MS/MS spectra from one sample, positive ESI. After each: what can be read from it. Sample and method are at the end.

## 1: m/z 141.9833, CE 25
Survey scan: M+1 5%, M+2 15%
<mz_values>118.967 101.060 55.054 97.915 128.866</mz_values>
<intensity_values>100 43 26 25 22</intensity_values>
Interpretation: Reads as inorganic or metal-containing ion. RT = 25.1 min

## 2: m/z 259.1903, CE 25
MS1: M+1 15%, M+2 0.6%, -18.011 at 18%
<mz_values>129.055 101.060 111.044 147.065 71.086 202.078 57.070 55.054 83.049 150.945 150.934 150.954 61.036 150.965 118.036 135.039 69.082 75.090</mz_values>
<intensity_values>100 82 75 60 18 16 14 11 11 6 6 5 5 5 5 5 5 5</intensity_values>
<ion>"C6H9O3+" "C5H9O2+" "C6H7O2+" "C6H11O4+" "C5H11+" "" "C4H9+" "C4H7+" "C5H7O+" "" "" "" "" "" "" "" "" ""</ion>
Interpretation: Likely Mono(2-ethylhexyl) adipate, CCCCC(CC)COC(=O)CCCCC(=O)O or a close isomer (C14H26O4, [M+H]+). RT = 24.9 min.
Ranked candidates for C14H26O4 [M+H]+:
Mono(2-ethylhexyl) adipate, CCCCC(CC)COC(=O)CCCCC(=O)O 0.20
Diisobutyl adipate, CC(C)COC(=O)CCCCC(=O)OCC(C)C 0.04
other 0.76

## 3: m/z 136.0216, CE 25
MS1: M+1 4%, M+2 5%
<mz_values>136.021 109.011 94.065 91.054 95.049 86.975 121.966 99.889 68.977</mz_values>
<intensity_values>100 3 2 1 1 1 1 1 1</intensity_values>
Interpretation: Ion formula C7H6NS+; adduct and structure open. RT = 25.0 min

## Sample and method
Organism: Homo sapiens
Acquired on: Thermo Fisher Scientific Orbitrap Fusion
Extract: methanol
Clinical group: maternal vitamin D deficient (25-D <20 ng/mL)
Material: breast milk
Sample: chromatography: Reversed phase; Phenomenex Luna C18 (100 mm x 1 mm, 3-micron, 100 angstrom Pore); vitamin d status: Low
Data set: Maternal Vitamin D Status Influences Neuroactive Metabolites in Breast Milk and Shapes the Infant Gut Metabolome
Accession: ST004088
